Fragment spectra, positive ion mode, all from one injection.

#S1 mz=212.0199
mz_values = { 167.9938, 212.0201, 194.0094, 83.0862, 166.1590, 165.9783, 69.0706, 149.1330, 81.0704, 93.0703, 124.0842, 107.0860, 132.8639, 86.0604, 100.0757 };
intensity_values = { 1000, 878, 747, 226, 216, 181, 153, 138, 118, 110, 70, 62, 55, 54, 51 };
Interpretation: [M+H]+ of C9H9NOS2, probably 2-(1,3-benzothiazol-2-ylsulfanyl)ethanol, OCCSc1nc2ccccc2s1. Class: Benzothiazoles. Estimated probability 0.75. Retention 3.7 min.
Candidates for C9H9NOS2 [M+H]+, with the chance of each: 2-(1,3-benzothiazol-2-ylsulfanyl)ethanol, OCCSc1nc2ccccc2s1, p=75% | none of these, p=25%
Assigned peaks: 81.0704 C6H9+ | 93.0703 C7H9+ | 165.9783 C7H4NS2+ (C2H6O lost) | 167.9938 C7H6NS2+ (C2H4O lost) | 194.0094 C9H8NS2+ (H2O lost) | 212.0201 C9H10NOS2+ (precursor)

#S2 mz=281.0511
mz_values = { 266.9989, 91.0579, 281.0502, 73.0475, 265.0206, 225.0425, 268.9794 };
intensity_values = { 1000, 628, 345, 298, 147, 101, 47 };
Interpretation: Likely siloxane background ion. Estimated probability 0.95. Retention 3.7 min.

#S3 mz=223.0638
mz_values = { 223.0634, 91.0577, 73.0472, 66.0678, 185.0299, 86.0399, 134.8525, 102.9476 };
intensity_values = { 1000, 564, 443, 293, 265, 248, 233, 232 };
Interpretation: Likely siloxane background ion. This scan alone may not settle the call. Estimated probability 0.93. Retention 3.7 min.

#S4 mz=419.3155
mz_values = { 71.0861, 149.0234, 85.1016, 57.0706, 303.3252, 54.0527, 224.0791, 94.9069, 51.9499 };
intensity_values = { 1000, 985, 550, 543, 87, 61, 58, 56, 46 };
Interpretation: Likely formula C26H42O4 ([M+H]+, ion C26H43O4+). Class: Benzene and substituted derivatives. Estimated probability 0.97. Retention 3.9 min.
Candidates for C26H42O4 [M+H]+, with the chance of each: Diisononyl phthalate, CC(C)CCCCCCOC(=O)c1ccccc1C(=O)OCCCCCCC(C)C, p=30% | Bis(3,5,5-trimethylhexyl) phthalate, CC(CCOC(=O)c1ccccc1C(=O)OCCC(C)CC(C)(C)C)CC(C)(C)C, p=5% | bis(2,4-dimethylheptyl) benzene-1,2-dicarboxylate, CCCC(C)CC(C)COC(=O)c1ccccc1C(=O)OCC(C)CC(C)CCC, p=3% | none of these, p=62%
Assigned peaks: 57.0706 C4H9+ | 71.0861 C5H11+ | 85.1016 C6H13+ | 149.0234 C8H5O3+

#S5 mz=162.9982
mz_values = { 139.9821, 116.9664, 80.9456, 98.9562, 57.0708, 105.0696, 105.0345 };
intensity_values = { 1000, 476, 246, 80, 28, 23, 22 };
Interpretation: Likely inorganic or metal-containing ion. Estimated probability 0.80. Retention 4.0 min.

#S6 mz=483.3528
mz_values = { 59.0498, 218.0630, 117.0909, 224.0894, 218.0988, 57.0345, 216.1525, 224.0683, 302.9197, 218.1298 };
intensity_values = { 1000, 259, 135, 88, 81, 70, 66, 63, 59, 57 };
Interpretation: [M+H]+ of C24H50O9; best candidate, uncertain: PPG (8), CC(O)COC(C)COC(C)COC(C)COC(C)COC(C)COC(C)COC(C)CO. Class: Organooxygen compounds. Estimated probability 0.54. Retention 4.1 min.
Candidates for C24H50O9 [M+H]+, with the chance of each: PPG (8), CC(O)COC(C)COC(C)COC(C)COC(C)COC(C)COC(C)COC(C)CO, p=54% | none of these, p=46%
Assigned peaks: 57.0345 C3H5O+ | 59.0498 C3H7O+ | 117.0909 C6H13O2+

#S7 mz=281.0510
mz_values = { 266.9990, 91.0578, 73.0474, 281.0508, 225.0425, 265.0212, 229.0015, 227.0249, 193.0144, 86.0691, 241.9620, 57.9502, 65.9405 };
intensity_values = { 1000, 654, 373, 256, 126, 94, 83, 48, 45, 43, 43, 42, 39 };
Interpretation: Likely siloxane background ion. Estimated probability 0.95. Retention 4.1 min.

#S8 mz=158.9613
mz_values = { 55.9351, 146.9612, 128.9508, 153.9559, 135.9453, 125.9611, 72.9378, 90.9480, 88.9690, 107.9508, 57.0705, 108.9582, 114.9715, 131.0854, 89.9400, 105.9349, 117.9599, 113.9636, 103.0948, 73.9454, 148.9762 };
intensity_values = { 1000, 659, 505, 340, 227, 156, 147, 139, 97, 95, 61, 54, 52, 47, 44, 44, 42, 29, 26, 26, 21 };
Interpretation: Likely inorganic or metal-containing ion. Estimated probability 0.80. Retention 4.1 min.

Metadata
The study covers: Botrytis cinerea, Bacillus subtilis
MS platform: Q Exactive HF
Method: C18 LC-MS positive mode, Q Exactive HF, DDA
Dataset: Botrytis-Bacillus - Interaction
